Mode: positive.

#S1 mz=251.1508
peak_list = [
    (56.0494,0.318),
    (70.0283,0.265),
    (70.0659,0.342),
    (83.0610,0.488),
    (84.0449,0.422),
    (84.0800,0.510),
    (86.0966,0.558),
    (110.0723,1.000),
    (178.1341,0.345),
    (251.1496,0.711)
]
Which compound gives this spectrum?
Tentative composition C12H19N4O2+. Class: Carboxylic acids and derivatives. Retention 248 s.
Annotated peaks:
56.0494: C3H6N+
70.0283: C3H4NO+
70.0659: C4H8N+
83.0610: C4H7N2+
84.0449: C4H6NO+
84.0800: C5H10N+
86.0966: C5H12N+
110.0723: C5H8N3+
178.1341: C10H16N3+ (loss of C2H3NO2)
251.1496: precursor
Possible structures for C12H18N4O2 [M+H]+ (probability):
Cyclo(histidyl-leucyl), CC(C)CC1NC(=O)C(Cc2cnc[nH]2)NC1=O, p=0.38
CCC(C)C1NC(=O)C(Cc2cnc[nH]2)NC1=O (in silico), p=0.04
not listed, p=0.58

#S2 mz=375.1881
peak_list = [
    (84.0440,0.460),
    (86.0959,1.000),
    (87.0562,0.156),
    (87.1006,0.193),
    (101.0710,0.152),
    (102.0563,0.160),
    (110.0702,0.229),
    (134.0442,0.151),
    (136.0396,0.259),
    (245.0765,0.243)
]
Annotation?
Likely formula C15H26N4O7 ([M+H]+, ion C15H27N4O7+). This scan alone may not settle the call. Retention 248 s.
Annotated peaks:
84.0440: C4H6NO+
86.0959: C5H12N+
87.0562: C3H7N2O+
101.0710: C4H9N2O+
134.0442: C4H8NO4+
136.0396: C7H6NO2+
245.0765: C9H13N2O6+
Possible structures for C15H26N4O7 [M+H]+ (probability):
Leu-Asn-Glu, CC(C)CC(N)C(=O)NC(CC(N)=O)C(=O)NC(CCC(=O)O)C(=O)O, p=0.24
Ile-Asn-Glu, CCC(C)C(N)C(=O)NC(CC(N)=O)C(=O)NC(CCC(=O)O)C(=O)O, p=0.05
not listed, p=0.71

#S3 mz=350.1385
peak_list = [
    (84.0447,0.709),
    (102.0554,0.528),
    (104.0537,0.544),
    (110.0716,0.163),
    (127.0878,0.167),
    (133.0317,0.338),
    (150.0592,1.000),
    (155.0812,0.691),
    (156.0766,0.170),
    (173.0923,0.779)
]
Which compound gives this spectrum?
Tentatively Glu-Ala-Met, CSCCC(NC(=O)C(C)NC(=O)C(N)CCC(=O)O)C(=O)O or a related isomer (C13H23N3O6S, [M+H]+). Class: Polypeptides. Retention 248 s.
Annotated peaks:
84.0447: C4H6NO+
102.0554: C4H8NO2+
104.0537: C4H10NS+
110.0716: C5H8N3+
133.0317: C5H9O2S+
150.0592: C5H12NO2S+
155.0812: C7H11N2O2+
156.0766: C6H10N3O2+
173.0923: C7H13N2O3+
Possible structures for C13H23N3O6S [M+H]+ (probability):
Glu-Ala-Met, CSCCC(NC(=O)C(C)NC(=O)C(N)CCC(=O)O)C(=O)O, p=0.62
not listed, p=0.38

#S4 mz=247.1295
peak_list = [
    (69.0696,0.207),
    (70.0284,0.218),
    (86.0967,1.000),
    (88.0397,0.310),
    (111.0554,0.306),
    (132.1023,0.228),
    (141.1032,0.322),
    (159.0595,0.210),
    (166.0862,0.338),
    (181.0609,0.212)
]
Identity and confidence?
Tentatively aspartylleucine, CC(C)CC(NC(=O)C(N)CC(=O)O)C(=O)O or a related isomer (C10H18N2O5, [M+H]+). Class: Carboxylic acids and derivatives. Retention 249 s.
Annotated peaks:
69.0696: C5H9+
70.0284: C3H4NO+
86.0967: C5H12N+
88.0397: C3H6NO2+
111.0554: C5H7N2O+
132.1023: C6H14NO2+
141.1032: C7H13N2O+
166.0862: C9H12NO2+ (loss of CH7NO3)
181.0609: C8H9N2O3+ (loss of C2H10O2)
Possible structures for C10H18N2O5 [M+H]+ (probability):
Asp-Ile, CCC(C)C(NC(=O)C(N)CC(=O)O)C(=O)O, p=0.28
aspartylleucine, CC(C)CC(NC(=O)C(N)CC(=O)O)C(=O)O, p=0.12
not listed, p=0.60

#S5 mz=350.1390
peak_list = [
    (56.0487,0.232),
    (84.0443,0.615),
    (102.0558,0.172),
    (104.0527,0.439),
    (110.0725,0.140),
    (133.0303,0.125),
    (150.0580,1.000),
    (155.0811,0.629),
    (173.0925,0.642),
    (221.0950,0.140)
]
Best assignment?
Tentatively Glu-Ala-Met, CSCCC(NC(=O)C(C)NC(=O)C(N)CCC(=O)O)C(=O)O or a related isomer (C13H23N3O6S, [M+H]+). Class: Polypeptides. Retention 249 s.
Annotated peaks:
56.0487: C3H6N+
84.0443: C4H6NO+
102.0558: C4H8NO2+
104.0527: C4H10NS+
150.0580: C5H12NO2S+
155.0811: C7H11N2O2+
173.0925: C7H13N2O3+
221.0950: C8H17N2O3S+
Possible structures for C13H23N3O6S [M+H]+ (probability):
Glu-Ala-Met, CSCCC(NC(=O)C(C)NC(=O)C(N)CCC(=O)O)C(=O)O, p=0.62
not listed, p=0.38

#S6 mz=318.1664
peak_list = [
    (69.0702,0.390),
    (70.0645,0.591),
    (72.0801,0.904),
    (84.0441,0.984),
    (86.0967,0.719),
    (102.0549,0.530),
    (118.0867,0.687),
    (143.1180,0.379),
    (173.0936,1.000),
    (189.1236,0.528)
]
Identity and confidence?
Tentative composition C13H24N3O6+. Retention 250 s.
Annotated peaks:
69.0702: C5H9+
70.0645: C4H8N+
72.0801: C4H10N+
84.0441: C4H6NO+
86.0967: C5H12N+
102.0549: C4H8NO2+
118.0867: C5H12NO2+
143.1180: C7H15N2O+
189.1236: C8H17N2O3+
Possible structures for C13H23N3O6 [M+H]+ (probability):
Ala-Glu-Val, CC(N)C(=O)NC(CCC(=O)O)C(=O)NC(C(=O)O)C(C)C, p=0.06
Glu-Ala-Val, CC(NC(=O)C(N)CCC(=O)O)C(=O)NC(C(=O)O)C(C)C, p=0.05
CCCC(NC(=O)C(C)NC(=O)CCC(N)C(=O)O)C(=O)O (in silico), p=0.04
not listed, p=0.85

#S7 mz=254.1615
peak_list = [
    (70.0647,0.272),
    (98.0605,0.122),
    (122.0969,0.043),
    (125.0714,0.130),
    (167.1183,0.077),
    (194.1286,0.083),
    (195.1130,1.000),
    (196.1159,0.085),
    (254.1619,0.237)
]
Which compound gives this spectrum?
Tentatively Verpacamide A, NC(N)=NCCCC1NC(=O)C2CCCN2C1=O or a related isomer (C11H19N5O2, [M+H]+). Retention 251 s.
Annotated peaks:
70.0647: C4H8N+
98.0605: C5H8NO+
122.0969: C8H12N+
125.0714: C6H9N2O+
167.1183: C9H15N2O+ (loss of C2H5N3O)
194.1286: C10H16N3O+ (loss of CH4N2O)
195.1130: C10H15N2O2+ (loss of CH5N3)
254.1619: precursor
Possible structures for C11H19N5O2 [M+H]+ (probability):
Verpacamide A, NC(N)=NCCCC1NC(=O)C2CCCN2C1=O, p=0.52
not listed, p=0.48

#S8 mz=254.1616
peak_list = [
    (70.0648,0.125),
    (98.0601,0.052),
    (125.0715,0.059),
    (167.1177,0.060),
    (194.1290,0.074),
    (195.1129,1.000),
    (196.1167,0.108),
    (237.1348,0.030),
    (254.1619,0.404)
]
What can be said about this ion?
Tentatively Verpacamide A, NC(N)=NCCCC1NC(=O)C2CCCN2C1=O or a related isomer (C11H19N5O2, [M+H]+). Class: Carboxylic acids and derivatives. Retention 252 s.
Annotated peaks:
70.0648: C4H8N+
98.0601: C5H8NO+
125.0715: C6H9N2O+
167.1177: C9H15N2O+ (loss of C2H5N3O)
194.1290: C10H16N3O+ (loss of CH4N2O)
195.1129: C10H15N2O2+ (loss of CH5N3)
254.1619: precursor
Possible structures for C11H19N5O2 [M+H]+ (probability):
Verpacamide A, NC(N)=NCCCC1NC(=O)C2CCCN2C1=O, p=0.60
not listed, p=0.40

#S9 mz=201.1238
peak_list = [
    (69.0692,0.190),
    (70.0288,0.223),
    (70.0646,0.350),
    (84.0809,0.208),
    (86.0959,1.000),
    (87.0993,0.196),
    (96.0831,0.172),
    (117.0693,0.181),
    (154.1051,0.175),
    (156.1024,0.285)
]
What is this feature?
Tentative composition C9H17N2O3+. Retention 252 s.
Annotated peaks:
69.0692: C5H9+
70.0288: C3H4NO+
70.0646: C4H8N+
84.0809: C5H10N+
86.0959: C5H12N+
156.1024: C8H14NO2+ (loss of CH3NO)

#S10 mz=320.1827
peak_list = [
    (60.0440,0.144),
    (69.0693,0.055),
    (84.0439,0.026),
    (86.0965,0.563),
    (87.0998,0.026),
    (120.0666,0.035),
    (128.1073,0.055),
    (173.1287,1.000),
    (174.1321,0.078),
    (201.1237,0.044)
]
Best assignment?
Likely formula C13H25N3O6 ([M+H]+, ion C13H26N3O6+). Class: Polypeptides. Retention 252 s.
Annotated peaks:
60.0440: C2H6NO+
69.0693: C5H9+
86.0965: C5H12N+
128.1073: C7H14NO+
173.1287: C8H17N2O2+
201.1237: C9H17N2O3+
Possible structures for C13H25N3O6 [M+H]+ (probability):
Ser-Ile-Thr, CCC(C)C(NC(=O)C(N)CO)C(=O)NC(C(=O)O)C(C)O, p=0.30
Ser-Leu-Thr, CC(C)CC(NC(=O)C(N)CO)C(=O)NC(C(=O)O)C(C)O, p=0.07
not listed, p=0.63

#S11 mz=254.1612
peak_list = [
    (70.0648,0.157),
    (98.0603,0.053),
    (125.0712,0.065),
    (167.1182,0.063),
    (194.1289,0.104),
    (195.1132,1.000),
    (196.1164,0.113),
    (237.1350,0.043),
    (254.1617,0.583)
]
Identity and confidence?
Tentatively Verpacamide A, NC(N)=NCCCC1NC(=O)C2CCCN2C1=O or a related isomer (C11H19N5O2, [M+H]+). Class: Carboxylic acids and derivatives. Retention 252 s.
Annotated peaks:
70.0648: C4H8N+
98.0603: C5H8NO+
125.0712: C6H9N2O+
167.1182: C9H15N2O+ (loss of C2H5N3O)
194.1289: C10H16N3O+ (loss of CH4N2O)
195.1132: C10H15N2O2+ (loss of CH5N3)
237.1350: C11H17N4O2+ (loss of NH3)
254.1617: precursor
Possible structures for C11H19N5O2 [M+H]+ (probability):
Verpacamide A, NC(N)=NCCCC1NC(=O)C2CCCN2C1=O, p=0.60
not listed, p=0.40

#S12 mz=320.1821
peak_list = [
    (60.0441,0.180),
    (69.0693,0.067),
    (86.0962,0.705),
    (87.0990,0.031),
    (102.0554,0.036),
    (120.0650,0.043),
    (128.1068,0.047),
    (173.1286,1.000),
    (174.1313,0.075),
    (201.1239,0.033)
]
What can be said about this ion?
Likely formula C13H25N3O6 ([M+H]+, ion C13H26N3O6+). Retention 253 s.
Annotated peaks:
60.0441: C2H6NO+
69.0693: C5H9+
86.0962: C5H12N+
120.0650: C4H10NO3+
128.1068: C7H14NO+
173.1286: C8H17N2O2+
Possible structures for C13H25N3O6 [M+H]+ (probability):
Ser-Ile-Thr, CCC(C)C(NC(=O)C(N)CO)C(=O)NC(C(=O)O)C(C)O, p=0.30
Ser-Leu-Thr, CC(C)CC(NC(=O)C(N)CO)C(=O)NC(C(=O)O)C(C)O, p=0.07
not listed, p=0.63

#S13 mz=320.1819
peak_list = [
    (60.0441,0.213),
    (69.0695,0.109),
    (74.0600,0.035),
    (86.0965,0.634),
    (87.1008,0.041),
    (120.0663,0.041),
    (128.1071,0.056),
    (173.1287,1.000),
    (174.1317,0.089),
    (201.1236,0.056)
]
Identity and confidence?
Likely formula C13H25N3O6 ([M+H]+, ion C13H26N3O6+). Class: Polypeptides. Retention 253 s.
Annotated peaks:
60.0441: C2H6NO+
69.0695: C5H9+
86.0965: C5H12N+
120.0663: C4H10NO3+
128.1071: C7H14NO+
173.1287: C8H17N2O2+
201.1236: C9H17N2O3+
Possible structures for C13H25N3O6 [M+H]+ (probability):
Ser-Ile-Thr, CCC(C)C(NC(=O)C(N)CO)C(=O)NC(C(=O)O)C(C)O, p=0.30
Ser-Leu-Thr, CC(C)CC(NC(=O)C(N)CO)C(=O)NC(C(=O)O)C(C)O, p=0.07
not listed, p=0.63

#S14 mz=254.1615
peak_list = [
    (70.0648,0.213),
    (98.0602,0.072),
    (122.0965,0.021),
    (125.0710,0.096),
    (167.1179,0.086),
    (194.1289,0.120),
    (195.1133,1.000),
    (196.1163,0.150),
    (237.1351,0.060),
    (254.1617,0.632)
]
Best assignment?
Tentatively Verpacamide A, NC(N)=NCCCC1NC(=O)C2CCCN2C1=O or a related isomer (C11H19N5O2, [M+H]+). Retention 253 s.
Annotated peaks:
70.0648: C4H8N+
98.0602: C5H8NO+
125.0710: C6H9N2O+
167.1179: C9H15N2O+ (loss of C2H5N3O)
194.1289: C10H16N3O+ (loss of CH4N2O)
195.1133: C10H15N2O2+ (loss of CH5N3)
237.1351: C11H17N4O2+ (loss of NH3)
254.1617: precursor
Possible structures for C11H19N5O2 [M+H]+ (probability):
Verpacamide A, NC(N)=NCCCC1NC(=O)C2CCCN2C1=O, p=0.59
not listed, p=0.41

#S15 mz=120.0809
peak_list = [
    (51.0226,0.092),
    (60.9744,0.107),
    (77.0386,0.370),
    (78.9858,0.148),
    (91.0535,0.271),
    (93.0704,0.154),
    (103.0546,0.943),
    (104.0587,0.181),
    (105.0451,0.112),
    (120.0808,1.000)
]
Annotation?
Ion formula C8H10N+; adduct and structure open. This scan alone may not settle the call. Retention 254 s.
Annotated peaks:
51.0226: C4H3+ (loss of C4H7N)
77.0386: C6H5+ (loss of C2H5N)
91.0535: C7H7+ (loss of CH3N)
93.0704: C7H9+ (loss of HCN)
103.0546: C8H7+ (loss of NH3)
120.0808: precursor

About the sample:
Species: Pseudomonas aeruginosa
MS platform: timsTOF Pro
Sample metadata: strain: isolate CH4528; extract: methanol; method: reversed-phase C18 LC-MS, ESI positive, timsTOF Pro; material: bacterial cell pellet; time: grown to OD600 about 2; medium: LB medium
Title: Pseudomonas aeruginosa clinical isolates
